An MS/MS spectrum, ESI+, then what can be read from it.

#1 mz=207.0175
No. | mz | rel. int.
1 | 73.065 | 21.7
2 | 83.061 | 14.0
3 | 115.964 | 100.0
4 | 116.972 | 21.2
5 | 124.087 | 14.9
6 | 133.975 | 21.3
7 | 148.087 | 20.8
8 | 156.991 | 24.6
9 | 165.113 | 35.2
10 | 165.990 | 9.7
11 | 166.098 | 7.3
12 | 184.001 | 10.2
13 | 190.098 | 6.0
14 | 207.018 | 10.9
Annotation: Likely inorganic or metal-containing ion. A better scan would help confirm this. Eluted at 577 s.

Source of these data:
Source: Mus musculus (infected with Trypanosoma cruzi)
MS platform: Q Exactive
Health: acute Chagas disease
Treatment: vehicle
Method: polar C18, positive mode, Q Exactive
Material: blood plasma
Latitude and longitude as deposited: 35.19 N, 97.44 W
Extract: methanol (100%)
Project: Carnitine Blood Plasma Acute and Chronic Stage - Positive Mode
